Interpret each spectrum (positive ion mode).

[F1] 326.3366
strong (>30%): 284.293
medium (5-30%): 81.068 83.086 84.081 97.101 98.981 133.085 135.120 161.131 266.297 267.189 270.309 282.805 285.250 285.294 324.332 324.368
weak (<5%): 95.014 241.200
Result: Small ions: 97.101 C7H13+, 84.081 C5H10N+, 83.086 C6H11+. Observed at 8.4 min.

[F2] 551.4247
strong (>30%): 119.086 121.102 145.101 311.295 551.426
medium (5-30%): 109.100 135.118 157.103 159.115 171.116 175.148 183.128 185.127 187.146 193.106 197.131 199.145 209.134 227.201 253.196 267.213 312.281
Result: Tentative composition C40H55O+. Observed at 8.5 min.

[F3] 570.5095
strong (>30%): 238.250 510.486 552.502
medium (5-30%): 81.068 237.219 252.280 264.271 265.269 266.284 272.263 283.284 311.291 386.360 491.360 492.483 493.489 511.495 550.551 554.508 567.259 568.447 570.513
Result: Tentative composition C34H68NO5+. A better scan would help confirm this. Observed at 9.4 min.

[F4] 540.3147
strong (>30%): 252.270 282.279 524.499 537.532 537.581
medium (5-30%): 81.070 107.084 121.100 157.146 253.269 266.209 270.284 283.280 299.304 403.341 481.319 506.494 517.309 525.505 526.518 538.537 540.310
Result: Small ions: 121.100 C9H13+, 81.070 C6H9+. Observed at 9.4 min.

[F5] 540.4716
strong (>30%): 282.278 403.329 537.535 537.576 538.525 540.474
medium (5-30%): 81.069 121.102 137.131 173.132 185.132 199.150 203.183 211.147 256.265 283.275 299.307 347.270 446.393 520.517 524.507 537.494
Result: Small ions: 173.132 C13H17+, 137.131 C10H17+, 81.069 C6H9+. Observed at 9.5 min.

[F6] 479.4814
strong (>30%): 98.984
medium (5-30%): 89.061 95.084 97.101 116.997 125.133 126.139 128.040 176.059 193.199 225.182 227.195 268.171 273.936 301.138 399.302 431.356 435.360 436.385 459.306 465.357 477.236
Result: Small ions: 125.133 C9H17+, 97.101 C7H13+, 95.084 C7H11+. Observed at 9.6 min.

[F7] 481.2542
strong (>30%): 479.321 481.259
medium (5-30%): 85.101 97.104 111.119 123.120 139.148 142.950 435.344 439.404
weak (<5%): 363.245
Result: Small ions: 139.148 C10H19+, 85.101 C6H13+. Observed at 10.1 min.

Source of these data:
Source: Homo sapiens
Instrument: maXis
Study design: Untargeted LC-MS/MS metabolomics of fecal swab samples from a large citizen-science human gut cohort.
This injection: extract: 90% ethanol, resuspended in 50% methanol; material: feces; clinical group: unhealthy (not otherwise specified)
Project: AmericanGut3K dataset
Tags: Fecal
